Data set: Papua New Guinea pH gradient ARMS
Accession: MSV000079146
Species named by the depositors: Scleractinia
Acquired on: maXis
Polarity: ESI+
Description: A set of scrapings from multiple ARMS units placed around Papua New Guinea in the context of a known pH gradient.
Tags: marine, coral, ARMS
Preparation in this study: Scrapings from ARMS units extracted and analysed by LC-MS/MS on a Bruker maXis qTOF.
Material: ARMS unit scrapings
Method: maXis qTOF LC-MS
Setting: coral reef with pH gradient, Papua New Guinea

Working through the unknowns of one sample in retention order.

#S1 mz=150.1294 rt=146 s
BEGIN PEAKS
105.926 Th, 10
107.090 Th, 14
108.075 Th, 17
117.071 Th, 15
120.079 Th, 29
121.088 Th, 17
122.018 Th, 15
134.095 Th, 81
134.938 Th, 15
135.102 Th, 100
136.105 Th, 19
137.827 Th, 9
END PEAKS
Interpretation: Tentative composition C10H16N+. A better scan would help confirm this. Confidence 0.67.

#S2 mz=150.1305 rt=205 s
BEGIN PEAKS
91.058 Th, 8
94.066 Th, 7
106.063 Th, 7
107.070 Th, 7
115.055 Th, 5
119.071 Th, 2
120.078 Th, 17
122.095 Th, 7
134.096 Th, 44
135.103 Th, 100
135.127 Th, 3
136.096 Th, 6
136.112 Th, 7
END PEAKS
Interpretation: Tentative composition C10H16N+. Confidence 0.90.

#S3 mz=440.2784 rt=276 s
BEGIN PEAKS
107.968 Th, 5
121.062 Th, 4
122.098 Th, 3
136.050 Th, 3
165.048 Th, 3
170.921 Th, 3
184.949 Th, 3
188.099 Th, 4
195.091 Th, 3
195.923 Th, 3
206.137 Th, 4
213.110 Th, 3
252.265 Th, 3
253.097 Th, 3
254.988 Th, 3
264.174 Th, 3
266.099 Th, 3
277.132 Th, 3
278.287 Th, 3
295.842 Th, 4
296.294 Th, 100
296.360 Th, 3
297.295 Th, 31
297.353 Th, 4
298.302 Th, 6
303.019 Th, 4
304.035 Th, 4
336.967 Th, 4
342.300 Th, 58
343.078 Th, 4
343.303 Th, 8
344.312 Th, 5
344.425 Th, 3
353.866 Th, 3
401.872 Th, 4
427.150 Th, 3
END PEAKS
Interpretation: Precursor loses H3PO4 to 342.300. Tentative composition C20H43NO7P+. Confidence 0.63.

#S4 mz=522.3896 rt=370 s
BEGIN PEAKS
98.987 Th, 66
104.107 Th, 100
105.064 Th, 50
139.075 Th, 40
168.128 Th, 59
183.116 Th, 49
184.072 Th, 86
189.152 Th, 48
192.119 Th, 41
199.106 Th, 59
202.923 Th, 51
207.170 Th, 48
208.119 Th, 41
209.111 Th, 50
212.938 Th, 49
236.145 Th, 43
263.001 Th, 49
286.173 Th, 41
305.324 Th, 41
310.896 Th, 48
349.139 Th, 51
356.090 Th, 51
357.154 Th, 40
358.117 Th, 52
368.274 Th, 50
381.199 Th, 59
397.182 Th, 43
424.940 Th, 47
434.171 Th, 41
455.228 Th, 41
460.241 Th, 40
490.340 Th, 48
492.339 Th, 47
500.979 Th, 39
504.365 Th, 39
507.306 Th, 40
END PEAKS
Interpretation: Tentative composition C27H57NO6P+.

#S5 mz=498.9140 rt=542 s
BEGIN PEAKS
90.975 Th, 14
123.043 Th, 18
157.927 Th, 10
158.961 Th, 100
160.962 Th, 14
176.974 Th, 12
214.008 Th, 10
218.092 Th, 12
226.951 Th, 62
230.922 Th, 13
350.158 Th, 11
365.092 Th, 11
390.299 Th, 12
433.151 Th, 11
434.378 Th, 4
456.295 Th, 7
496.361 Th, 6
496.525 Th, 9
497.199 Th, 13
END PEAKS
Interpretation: Likely inorganic or metal-containing ion. A better scan would help confirm this. Confidence 0.75.

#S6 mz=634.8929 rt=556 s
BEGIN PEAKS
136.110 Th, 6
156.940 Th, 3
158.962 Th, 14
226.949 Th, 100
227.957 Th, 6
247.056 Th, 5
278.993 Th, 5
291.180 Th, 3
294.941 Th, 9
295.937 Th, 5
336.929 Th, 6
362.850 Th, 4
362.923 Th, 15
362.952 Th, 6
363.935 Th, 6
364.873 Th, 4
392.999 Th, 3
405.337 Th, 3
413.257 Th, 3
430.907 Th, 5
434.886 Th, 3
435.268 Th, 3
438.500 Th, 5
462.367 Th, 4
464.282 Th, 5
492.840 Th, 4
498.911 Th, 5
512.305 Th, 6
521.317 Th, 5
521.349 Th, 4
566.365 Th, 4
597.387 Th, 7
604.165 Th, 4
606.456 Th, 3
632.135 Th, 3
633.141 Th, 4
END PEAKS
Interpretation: Likely inorganic or metal-containing ion. A better scan would help confirm this. Confidence 0.73.

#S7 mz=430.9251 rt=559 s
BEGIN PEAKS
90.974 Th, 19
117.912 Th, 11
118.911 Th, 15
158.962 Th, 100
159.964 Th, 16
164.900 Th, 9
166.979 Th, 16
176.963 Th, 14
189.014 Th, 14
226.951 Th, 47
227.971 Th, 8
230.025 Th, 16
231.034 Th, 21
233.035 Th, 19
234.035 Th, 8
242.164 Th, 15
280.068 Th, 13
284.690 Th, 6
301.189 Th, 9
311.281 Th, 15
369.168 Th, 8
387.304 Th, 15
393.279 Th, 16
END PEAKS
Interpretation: Likely inorganic or metal-containing ion. A better scan would help confirm this. Confidence 0.78.

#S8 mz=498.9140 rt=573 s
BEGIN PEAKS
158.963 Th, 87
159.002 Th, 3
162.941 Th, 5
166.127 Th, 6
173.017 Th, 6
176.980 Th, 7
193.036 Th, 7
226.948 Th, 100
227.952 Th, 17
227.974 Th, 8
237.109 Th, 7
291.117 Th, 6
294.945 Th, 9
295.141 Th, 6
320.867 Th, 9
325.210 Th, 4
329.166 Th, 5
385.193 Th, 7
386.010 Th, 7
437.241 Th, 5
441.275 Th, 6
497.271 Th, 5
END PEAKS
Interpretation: Likely inorganic or metal-containing ion. Confidence 0.80.

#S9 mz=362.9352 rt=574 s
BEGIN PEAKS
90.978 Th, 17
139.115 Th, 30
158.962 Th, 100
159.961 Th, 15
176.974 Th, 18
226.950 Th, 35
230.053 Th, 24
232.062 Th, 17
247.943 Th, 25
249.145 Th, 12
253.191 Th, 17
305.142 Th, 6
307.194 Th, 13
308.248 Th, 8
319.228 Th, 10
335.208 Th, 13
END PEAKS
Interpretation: Likely inorganic or metal-containing ion. A better scan would help confirm this. Confidence 0.66.

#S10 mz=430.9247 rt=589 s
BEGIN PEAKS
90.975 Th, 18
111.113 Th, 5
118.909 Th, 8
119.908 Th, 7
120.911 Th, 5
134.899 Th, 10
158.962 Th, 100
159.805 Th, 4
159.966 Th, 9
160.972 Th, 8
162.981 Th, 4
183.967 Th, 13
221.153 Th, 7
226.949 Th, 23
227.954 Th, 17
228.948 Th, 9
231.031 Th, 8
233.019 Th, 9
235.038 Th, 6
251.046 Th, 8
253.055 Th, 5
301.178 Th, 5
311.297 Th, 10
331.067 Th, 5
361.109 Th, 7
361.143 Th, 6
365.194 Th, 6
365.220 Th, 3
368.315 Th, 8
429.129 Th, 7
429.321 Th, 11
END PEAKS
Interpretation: Likely inorganic or metal-containing ion. A better scan would help confirm this. Confidence 0.74.

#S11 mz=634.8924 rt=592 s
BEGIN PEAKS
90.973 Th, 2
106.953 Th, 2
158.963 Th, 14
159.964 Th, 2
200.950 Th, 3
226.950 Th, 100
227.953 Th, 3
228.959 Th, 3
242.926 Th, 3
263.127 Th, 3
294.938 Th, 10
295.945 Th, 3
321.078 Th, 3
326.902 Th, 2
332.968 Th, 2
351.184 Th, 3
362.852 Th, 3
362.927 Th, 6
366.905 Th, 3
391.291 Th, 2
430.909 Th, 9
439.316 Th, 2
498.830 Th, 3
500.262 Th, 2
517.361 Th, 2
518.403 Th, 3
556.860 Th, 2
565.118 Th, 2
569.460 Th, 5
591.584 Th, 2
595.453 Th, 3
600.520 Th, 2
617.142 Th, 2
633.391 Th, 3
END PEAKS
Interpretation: Likely inorganic or metal-containing ion. Confidence 0.80.

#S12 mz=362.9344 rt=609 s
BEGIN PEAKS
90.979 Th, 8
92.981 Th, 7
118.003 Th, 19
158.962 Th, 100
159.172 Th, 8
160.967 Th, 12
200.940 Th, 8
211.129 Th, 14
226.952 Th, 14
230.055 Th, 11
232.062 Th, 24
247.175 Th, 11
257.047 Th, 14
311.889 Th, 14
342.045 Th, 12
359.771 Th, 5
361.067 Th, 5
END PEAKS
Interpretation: Likely inorganic or metal-containing ion. A better scan would help confirm this. Confidence 0.69.

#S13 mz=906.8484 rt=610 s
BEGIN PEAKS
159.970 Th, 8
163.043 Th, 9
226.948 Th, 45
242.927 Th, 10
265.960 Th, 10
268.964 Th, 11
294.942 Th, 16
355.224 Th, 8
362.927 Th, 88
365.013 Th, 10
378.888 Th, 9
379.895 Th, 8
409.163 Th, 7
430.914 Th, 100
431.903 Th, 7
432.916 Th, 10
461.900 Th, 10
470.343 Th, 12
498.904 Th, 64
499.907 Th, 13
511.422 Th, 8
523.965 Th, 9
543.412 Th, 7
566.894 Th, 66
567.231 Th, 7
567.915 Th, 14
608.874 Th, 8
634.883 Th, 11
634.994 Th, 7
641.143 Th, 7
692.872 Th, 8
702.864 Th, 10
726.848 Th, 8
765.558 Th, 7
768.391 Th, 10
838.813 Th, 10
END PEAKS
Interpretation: Tentative composition C57H112NO6+. Some main peaks are unassigned, so the spectrum may be mixed.

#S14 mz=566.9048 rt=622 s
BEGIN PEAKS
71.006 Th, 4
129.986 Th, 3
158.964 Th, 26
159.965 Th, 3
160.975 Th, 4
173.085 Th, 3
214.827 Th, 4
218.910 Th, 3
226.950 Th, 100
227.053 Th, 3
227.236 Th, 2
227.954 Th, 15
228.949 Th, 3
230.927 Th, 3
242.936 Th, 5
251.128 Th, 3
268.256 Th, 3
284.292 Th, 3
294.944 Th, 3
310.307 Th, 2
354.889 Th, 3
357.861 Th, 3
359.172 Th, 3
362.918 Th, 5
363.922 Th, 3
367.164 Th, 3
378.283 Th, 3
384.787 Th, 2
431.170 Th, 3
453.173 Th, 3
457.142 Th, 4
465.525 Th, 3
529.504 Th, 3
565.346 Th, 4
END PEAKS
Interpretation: Likely inorganic or metal-containing ion. A better scan would help confirm this. Confidence 0.71.

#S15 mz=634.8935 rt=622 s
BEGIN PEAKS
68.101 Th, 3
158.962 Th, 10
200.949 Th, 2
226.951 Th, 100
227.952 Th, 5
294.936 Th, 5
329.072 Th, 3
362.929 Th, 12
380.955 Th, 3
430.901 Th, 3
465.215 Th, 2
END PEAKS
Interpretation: Likely inorganic or metal-containing ion. Confidence 0.80.
